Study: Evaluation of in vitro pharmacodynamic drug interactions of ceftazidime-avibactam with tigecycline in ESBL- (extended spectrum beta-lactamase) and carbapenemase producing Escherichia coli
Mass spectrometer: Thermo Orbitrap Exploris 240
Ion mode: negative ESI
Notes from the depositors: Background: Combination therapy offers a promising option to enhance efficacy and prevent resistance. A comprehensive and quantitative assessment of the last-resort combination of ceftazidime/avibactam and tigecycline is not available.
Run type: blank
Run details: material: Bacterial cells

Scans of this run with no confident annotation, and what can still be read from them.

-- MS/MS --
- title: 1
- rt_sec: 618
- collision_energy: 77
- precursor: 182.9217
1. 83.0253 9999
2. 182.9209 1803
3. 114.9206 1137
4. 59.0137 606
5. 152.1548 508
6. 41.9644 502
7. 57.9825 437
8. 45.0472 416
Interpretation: No annotation.

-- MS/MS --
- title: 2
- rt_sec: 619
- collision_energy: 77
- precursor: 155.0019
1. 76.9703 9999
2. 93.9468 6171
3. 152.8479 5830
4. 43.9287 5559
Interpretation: Ion formula probably C3H7O5S-.

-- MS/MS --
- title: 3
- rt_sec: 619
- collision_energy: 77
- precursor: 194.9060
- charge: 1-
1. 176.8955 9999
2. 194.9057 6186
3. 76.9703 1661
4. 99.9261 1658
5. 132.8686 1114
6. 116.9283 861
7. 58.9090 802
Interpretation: Likely inorganic or metal-containing ion. Confidence 0.80.

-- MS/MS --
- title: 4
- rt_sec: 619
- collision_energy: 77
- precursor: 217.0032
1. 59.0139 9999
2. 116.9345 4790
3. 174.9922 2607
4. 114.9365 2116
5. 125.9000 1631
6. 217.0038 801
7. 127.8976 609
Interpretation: Mass differences fit C2H2O to 174.9922.

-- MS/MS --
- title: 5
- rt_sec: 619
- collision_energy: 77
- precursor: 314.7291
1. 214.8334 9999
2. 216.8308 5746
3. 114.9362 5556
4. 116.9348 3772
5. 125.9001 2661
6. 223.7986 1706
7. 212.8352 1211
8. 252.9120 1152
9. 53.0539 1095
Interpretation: Likely inorganic or metal-containing ion. Confidence 0.80.

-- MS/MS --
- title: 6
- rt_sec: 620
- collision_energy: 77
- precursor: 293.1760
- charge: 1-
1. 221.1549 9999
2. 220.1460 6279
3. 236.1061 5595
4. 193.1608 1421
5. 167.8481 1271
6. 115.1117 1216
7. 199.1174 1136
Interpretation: [M-H]- of C17H26O4; probably CC(C)(C)C1=CC(O)(CCC(=O)O)C=C(C(C)(C)C)C1=O or a near isomer. Likely class: Prenol lipids. Confidence 0.79.
Peak formulas, by exact mass: 220.1460 = C14H20O2-• | 221.1549 = C14H21O2- (C3H4O2 lost) | 236.1061 = C13H16O4-•
Candidates for C17H26O4 [M-H]-, with the chance of each: CC(C)(C)C1=CC(O)(CCC(=O)O)C=C(C(C)(C)C)C1=O, p=0.42 | none of these, p=0.58

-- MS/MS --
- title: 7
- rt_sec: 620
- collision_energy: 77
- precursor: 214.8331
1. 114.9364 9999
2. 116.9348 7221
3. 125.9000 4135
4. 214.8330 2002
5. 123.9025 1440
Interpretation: Likely inorganic or metal-containing ion. Confidence 0.80.

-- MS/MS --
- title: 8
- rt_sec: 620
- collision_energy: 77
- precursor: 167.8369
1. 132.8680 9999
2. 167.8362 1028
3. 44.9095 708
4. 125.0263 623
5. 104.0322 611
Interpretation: Likely inorganic or metal-containing ion. Confidence 0.65.
